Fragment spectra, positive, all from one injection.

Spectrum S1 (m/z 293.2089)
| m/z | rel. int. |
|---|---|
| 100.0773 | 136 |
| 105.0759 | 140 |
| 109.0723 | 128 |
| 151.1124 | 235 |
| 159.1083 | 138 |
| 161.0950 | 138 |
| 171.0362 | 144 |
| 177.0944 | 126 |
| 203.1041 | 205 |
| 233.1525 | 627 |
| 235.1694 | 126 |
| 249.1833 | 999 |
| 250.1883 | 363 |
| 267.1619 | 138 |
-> Ion formula probably C18H29O3+. Much of the strong signal is not assigned to this ion. tR 387 s.

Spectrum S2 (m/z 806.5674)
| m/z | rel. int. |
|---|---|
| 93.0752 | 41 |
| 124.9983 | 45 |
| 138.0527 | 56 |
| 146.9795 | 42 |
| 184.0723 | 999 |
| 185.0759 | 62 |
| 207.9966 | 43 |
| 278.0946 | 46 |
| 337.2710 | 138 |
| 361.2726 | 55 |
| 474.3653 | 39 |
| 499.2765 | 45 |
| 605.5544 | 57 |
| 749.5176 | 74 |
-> Ion C46H81NO8P+, likely [M+H]+ of C46H80NO8P; structure open. Confidence 0.91. tR 458 s.
Annotated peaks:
499.2765 C26H44O7P+
361.2726 C23H37O3+
337.2710 C21H37O3+
124.9983 C2H6O4P+

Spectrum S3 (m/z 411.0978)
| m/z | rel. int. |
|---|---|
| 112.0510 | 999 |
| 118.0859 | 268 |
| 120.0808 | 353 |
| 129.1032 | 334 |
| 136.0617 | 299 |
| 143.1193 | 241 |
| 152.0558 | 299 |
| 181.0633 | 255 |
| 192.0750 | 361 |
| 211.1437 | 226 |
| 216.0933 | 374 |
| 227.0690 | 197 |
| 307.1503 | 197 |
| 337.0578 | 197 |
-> Low-mass fragments fit 120.0808 C8H10N+, 118.0859 C5H12NO2+. Often a marker: 120.0808 (phenylalanine immonium); isomers are possible. No confident formula. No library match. tR 162 s.

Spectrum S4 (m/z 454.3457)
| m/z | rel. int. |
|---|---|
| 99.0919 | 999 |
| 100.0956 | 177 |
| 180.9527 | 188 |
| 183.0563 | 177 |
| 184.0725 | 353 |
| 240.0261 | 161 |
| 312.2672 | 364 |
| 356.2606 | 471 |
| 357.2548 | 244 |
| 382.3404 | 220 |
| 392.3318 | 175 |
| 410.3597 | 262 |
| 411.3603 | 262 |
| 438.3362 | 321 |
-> Low-mass fragments fit 99.0919 C5H11N2+. No confident formula. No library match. tR 450 s.

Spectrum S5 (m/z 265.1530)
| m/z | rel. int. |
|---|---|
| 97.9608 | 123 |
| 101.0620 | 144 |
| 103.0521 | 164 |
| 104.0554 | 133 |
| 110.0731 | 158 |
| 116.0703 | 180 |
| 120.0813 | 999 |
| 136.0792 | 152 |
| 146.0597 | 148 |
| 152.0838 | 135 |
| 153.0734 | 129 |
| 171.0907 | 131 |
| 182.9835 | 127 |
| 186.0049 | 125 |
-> Ion C14H21N2O3+, likely [M+H]+ of C14H20N2O3; structure open. tR 165 s.

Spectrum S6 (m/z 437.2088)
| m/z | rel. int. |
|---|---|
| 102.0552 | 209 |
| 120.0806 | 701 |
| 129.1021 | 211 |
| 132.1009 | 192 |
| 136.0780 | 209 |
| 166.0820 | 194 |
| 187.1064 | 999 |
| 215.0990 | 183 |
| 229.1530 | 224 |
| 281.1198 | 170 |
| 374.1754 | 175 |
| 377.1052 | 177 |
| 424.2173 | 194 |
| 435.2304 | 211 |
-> Low-mass fragments fit 120.0806 C8H10N+, 102.0552 C4H8NO2+. Often a marker: 120.0806 (phenylalanine immonium); isomers are possible. No confident formula. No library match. tR 222 s.

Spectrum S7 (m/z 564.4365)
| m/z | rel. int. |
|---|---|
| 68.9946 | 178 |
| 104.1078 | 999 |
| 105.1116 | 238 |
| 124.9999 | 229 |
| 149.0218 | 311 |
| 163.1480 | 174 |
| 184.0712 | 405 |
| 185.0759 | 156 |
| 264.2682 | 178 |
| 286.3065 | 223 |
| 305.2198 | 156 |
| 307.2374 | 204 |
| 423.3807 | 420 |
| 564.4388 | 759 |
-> Ion formula probably C30H63NO6P+. tR 493 s.

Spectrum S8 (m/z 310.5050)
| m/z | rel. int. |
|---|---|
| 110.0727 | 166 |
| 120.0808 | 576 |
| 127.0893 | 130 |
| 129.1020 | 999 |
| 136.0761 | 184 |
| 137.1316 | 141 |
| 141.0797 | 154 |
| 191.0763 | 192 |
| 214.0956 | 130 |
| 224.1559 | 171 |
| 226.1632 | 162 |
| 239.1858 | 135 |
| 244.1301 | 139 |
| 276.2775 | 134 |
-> No confident formula. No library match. tR 210 s.

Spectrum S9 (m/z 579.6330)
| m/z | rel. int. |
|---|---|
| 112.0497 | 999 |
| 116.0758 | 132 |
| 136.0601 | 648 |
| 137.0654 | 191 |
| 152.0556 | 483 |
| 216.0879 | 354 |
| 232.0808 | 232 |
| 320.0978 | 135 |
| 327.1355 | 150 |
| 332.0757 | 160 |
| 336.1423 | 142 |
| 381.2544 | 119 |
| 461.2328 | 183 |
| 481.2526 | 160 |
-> Low-mass fragments fit 112.0497 C4H6N3O+. No confident formula. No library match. tR 163 s.

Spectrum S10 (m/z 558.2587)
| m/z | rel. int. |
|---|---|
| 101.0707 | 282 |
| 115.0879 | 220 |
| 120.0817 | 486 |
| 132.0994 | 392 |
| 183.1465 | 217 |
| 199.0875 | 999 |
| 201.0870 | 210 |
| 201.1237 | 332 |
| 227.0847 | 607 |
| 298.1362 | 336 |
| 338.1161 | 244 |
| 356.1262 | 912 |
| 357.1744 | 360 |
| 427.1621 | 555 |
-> Low-mass fragments fit 101.0707 C4H9N2O+. No confident formula. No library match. tR 218 s.

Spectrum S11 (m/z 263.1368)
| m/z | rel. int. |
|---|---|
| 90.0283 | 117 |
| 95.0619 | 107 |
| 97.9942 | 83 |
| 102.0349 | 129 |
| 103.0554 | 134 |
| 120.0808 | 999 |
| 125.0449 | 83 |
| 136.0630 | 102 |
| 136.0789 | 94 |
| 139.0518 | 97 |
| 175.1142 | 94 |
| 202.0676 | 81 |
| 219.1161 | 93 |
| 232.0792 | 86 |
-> Ion C14H19N2O3+, likely [M+H]+ of C14H18N2O3; structure open. Confidence 0.84. tR 166 s.
Annotated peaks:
136.0630 C7H8N2O+•
120.0808 C8H10N+

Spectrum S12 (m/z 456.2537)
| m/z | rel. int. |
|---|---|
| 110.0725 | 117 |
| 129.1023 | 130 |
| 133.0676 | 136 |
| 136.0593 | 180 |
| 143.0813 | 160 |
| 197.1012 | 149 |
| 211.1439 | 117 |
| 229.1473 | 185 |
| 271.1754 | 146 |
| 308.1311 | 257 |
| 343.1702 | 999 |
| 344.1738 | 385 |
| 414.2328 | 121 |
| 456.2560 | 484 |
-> Low-mass fragments fit 129.1023 C6H13N2O+. No confident formula. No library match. tR 164 s.

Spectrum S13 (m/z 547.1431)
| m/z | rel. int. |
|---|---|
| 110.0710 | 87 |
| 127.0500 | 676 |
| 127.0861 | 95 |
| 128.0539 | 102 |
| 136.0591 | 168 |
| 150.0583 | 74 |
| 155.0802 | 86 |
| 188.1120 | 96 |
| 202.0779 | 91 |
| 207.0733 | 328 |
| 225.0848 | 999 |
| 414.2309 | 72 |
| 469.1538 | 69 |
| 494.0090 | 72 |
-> Ion formula probably C20H28N4O12P+. Confidence 0.58. tR 163 s.
Possible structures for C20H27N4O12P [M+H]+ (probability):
Cc1cn(C2CC(O)C(COP(=O)(O)OC3CC(n4cc(C)c(=O)[nH]c4=O)OC3CO)O2)c(=O)[nH]c1=O: 0.37
Cc1cn(C2CC(O)C(COP(=O)(O)OCC3OC(n4cc(C)c(=O)[nH]c4=O)CC3O)O2)c(=O)[nH]c1=O: 0.03
something else: 0.60
Annotated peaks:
225.0848 C10H13N2O4+
155.0802 C7H11N2O2+
136.0591 C4H10NO4+
127.0861 C6H11N2O+
127.0500 C5H7N2O2+
110.0710 C5H8N3+

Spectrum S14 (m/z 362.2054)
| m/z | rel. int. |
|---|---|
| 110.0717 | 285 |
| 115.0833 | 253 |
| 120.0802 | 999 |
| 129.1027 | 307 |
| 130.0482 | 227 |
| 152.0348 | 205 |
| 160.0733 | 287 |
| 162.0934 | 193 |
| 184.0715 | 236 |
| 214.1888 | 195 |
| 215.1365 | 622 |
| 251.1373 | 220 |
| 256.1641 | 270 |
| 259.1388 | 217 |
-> Ion formula probably C19H28N3O4+. Confidence 0.63. tR 220 s.
Annotated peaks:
256.1641 C12H22N3O3+
251.1373 C13H19N2O3+
152.0348 C7H6NO3+
129.1027 C6H13N2O+
120.0802 C8H10N+
110.0717 C5H8N3+

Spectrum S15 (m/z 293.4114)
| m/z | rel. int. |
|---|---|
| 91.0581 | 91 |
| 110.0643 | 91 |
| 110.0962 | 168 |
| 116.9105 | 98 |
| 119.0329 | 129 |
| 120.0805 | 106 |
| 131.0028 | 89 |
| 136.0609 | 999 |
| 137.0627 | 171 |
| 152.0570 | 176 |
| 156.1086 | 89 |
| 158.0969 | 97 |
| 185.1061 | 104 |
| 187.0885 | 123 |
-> No confident formula. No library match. tR 158 s.

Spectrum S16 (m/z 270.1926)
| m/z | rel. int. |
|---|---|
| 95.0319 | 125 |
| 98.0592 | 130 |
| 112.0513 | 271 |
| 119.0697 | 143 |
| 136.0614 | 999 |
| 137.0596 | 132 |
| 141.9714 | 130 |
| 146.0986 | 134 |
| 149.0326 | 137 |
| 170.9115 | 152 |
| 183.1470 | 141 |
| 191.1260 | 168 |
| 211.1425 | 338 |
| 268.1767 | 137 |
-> No confident formula. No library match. tR 92 s.

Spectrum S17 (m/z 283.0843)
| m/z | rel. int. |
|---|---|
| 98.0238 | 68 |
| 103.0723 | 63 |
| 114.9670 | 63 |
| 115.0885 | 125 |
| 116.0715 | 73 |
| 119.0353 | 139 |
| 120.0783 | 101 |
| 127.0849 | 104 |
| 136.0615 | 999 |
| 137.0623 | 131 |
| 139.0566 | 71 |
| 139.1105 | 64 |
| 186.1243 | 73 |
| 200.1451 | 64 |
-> Low-mass fragments fit 98.0238 C4H4NO2+. Formula candidates: C11H15N4O3S+ (score 0.26, explains 58%). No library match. tR 146 s.

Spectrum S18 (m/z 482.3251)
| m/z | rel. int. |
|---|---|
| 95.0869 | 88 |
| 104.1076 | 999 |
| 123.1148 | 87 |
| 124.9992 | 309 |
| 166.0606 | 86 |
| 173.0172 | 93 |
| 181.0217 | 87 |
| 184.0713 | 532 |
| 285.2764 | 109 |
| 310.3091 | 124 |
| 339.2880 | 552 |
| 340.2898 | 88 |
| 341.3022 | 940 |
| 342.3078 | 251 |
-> Low-mass fragments fit 104.1076 C5H14NO+. Often a marker: 104.1076 (choline); isomers are possible. No confident formula. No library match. tR 395 s.

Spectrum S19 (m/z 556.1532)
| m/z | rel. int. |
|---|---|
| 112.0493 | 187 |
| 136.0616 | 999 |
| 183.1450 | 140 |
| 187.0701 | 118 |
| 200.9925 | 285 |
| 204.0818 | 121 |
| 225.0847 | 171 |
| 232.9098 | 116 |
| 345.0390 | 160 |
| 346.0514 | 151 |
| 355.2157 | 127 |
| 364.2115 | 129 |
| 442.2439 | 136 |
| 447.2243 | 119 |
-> Ion formula probably C20H27N7O10P+. Confidence 0.58. tR 150 s.
Possible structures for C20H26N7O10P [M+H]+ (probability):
Cc1cn(C2CC(OP(=O)(O)OCC3OC(n4cnc5c(N)ncnc54)CC3O)C(CO)O2)c(=O)[nH]c1=O: 0.44
something else: 0.56
Annotated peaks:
136.0616 C5H6N5+
112.0493 C4H6N3O+

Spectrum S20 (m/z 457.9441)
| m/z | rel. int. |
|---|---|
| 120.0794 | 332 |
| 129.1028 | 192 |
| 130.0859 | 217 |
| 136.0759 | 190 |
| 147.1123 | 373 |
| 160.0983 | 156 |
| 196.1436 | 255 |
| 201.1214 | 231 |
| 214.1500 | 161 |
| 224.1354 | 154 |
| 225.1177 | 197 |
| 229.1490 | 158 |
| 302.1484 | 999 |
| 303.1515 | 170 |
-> Low-mass fragments fit 136.0759 C8H10NO+, 129.1028 C6H13N2O+. Often a marker: 136.0759 (tyrosine immonium); isomers are possible. No confident formula. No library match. tR 249 s.

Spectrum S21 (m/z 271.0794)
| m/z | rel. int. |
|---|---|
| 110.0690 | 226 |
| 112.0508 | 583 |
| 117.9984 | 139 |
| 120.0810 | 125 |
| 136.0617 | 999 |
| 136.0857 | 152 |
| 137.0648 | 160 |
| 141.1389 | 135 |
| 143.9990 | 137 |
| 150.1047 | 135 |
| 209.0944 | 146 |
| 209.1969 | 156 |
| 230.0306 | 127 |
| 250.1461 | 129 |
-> Low-mass fragments fit 120.0810 C8H10N+. No confident formula. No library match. tR 145 s.

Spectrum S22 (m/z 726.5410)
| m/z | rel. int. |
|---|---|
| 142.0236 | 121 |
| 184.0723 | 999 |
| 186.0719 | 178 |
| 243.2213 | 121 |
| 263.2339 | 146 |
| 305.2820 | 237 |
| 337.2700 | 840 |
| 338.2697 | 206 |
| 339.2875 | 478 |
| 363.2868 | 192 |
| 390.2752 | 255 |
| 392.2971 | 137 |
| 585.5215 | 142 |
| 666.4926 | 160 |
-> Ion formula probably C41H77NO7P+. Confidence 0.64. tR 466 s.
Annotated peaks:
666.4926 C39H71O6P+•
585.5215 C39H69O3+
363.2868 C23H39O3+
339.2875 C21H39O3+
338.2697 C20H36NO3+
305.2820 C21H37O+

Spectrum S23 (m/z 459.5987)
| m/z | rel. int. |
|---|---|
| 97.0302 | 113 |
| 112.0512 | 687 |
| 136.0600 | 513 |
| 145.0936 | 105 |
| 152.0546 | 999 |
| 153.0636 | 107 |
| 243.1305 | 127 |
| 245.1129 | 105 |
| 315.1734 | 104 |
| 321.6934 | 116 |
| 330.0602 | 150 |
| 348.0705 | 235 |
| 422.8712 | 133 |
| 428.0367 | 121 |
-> No confident formula. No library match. tR 151 s.

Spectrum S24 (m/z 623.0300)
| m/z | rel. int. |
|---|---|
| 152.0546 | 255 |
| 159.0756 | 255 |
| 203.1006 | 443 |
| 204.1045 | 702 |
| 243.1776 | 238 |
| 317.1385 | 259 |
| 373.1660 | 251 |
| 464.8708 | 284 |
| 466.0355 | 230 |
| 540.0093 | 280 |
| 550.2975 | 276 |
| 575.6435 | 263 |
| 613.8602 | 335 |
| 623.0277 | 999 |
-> Low-mass fragments fit 159.0756 C6H11N2O3+. No confident formula. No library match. tR 184 s.

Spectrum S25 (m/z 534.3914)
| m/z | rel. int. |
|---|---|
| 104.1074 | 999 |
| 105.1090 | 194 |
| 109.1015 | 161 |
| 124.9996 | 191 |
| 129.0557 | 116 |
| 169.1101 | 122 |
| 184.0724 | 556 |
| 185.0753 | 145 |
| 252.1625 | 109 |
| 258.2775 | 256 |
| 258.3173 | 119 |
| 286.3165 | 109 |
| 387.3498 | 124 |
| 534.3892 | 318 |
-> Low-mass fragments fit 109.1015 C8H13+, 104.1074 C5H14NO+. Often a marker: 104.1074 (choline); isomers are possible. No confident formula. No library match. tR 427 s.

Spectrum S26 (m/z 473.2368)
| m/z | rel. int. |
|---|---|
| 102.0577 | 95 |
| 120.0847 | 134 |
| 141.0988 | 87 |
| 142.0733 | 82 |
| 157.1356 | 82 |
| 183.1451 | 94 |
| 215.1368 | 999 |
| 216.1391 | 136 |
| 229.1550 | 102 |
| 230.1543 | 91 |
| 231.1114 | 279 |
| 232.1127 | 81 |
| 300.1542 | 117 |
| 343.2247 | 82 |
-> Ion formula probably C24H33N4O6+. Confidence 0.60. tR 258 s.
Annotated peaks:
343.2247 C22H31O3+
300.1542 C13H22N3O5+
231.1114 C13H15N2O2+
230.1543 C15H20NO+
229.1550 C11H21N2O3+
215.1368 C10H19N2O3+

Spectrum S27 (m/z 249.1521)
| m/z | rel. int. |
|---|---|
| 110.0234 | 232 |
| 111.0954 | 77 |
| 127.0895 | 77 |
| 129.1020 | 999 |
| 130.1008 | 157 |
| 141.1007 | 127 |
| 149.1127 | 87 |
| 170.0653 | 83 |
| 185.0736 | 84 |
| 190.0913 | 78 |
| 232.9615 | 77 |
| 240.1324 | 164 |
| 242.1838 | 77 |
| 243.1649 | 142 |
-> No confident formula. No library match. tR 183 s.

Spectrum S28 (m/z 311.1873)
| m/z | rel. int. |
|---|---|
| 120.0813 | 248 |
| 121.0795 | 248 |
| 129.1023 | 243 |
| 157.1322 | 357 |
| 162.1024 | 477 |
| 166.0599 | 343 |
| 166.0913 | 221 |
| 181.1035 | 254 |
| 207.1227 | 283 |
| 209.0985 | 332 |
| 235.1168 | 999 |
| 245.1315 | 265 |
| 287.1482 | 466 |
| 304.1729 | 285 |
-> Low-mass fragments fit 129.1023 C6H13N2O+, 120.0813 C8H10N+. Often a marker: 120.0813 (phenylalanine immonium); isomers are possible. No confident formula. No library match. tR 216 s.

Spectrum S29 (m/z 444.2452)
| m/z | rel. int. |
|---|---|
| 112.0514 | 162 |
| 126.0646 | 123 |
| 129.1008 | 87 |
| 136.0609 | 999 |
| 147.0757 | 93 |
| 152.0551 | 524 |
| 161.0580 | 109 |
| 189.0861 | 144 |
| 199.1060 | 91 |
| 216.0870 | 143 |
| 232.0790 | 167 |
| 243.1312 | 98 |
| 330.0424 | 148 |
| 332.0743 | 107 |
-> No confident formula. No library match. tR 154 s.

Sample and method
Source: Homo sapiens
Mass spectrometer: maXis
Material: cystic fibrosis sputum
Clinical group: cystic fibrosis
Treatment: culture in medium at set pH
Dose: pH 8
Dataset: WinCF pH Experiment Dec 2015
